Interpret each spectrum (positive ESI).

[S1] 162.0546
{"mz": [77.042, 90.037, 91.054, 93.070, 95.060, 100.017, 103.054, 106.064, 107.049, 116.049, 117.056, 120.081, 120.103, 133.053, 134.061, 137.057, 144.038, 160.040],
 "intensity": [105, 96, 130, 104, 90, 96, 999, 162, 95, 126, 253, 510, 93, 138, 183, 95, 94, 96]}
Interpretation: Likely formula C9H7NO2 ([M+H]+, ion C9H8NO2+). Estimated probability 0.90. Retention 33 s.
Peak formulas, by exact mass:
- 116.049 C8H6N+ loss of CH2O2
- 107.049 C7H7O+ loss of C2HNO
- 106.064 C7H8N+ loss of C2O2
- 103.054 C8H7+ loss of CHNO2
- 91.054 C7H7+ loss of C2HNO2

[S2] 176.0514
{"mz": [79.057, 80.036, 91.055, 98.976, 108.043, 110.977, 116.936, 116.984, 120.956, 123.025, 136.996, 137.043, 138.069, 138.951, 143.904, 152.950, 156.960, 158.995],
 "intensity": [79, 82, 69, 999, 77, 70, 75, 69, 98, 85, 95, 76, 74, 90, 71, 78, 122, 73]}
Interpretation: No confident formula. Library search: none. Retention 38 s.

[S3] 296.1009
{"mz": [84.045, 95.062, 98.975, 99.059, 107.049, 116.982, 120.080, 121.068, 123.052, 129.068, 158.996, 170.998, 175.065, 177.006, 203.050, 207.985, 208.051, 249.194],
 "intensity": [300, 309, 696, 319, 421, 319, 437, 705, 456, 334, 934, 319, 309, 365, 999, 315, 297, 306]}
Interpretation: Fragments with one fitting formula: 107.049 C7H7O+. No confident formula. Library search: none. Retention 40 s.

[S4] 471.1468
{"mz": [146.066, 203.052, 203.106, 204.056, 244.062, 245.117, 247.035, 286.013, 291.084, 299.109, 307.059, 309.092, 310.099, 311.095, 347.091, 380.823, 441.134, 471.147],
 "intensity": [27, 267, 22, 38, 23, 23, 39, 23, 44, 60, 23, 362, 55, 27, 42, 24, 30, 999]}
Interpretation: Likely formula C19H28O12 ([M+Na]+, ion C19H28NaO12+). Retention 44 s.

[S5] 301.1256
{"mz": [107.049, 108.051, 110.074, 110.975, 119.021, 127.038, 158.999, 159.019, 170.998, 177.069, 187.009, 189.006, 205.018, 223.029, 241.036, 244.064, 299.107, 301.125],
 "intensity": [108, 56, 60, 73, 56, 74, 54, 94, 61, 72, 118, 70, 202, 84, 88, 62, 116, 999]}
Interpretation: Fragments with one fitting formula: 107.049 C7H7O+. No confident formula. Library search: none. Retention 46 s.

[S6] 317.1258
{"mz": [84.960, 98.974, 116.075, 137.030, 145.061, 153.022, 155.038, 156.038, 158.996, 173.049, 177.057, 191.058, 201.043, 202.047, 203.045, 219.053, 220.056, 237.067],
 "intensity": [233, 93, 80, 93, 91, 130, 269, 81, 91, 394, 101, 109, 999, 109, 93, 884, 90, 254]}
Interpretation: Best ion formula, uncertain: C14H22ClN2O4+. Estimated probability 0.53. Retention 47 s.
Peak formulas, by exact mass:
- 237.067 C13H14ClO2+ loss of CH8N2O2
- 219.053 C8H12ClN2O3+ loss of C6H10O
- 201.043 C8H10ClN2O2+
- 191.058 C7H12ClN2O2+
- 158.996 C5H4ClN2O2+
- 155.038 C7H8ClN2+
- 153.022 C7H6ClN2+
- 145.061 C5H9N2O3+
- 98.974 C3ClN2+

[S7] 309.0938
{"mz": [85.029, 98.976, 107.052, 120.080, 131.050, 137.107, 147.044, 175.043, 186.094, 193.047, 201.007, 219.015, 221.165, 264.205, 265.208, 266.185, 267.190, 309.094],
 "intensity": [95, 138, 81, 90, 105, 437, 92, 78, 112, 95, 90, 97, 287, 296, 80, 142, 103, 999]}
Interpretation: Fragments with one fitting formula: 120.080 C8H10N+, 85.029 C4H5O2+. Possible markers: 120.080 (phenylalanine immonium). No confident formula. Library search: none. Retention 48 s.

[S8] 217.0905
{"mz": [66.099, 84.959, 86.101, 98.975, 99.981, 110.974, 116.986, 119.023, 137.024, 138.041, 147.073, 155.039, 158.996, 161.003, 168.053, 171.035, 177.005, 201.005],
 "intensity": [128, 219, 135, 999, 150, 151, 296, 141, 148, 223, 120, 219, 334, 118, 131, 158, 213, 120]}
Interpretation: No confident formula. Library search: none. Retention 49 s.

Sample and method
Organism: Mus musculus
Instrument: maXis
Run details: treatment stage: Treatment; method: C18 reverse phase, positive ESI LC-MS/MS; treatment: 2FL in drinking water; time: day of treatment: d7; material: feces
MassIVE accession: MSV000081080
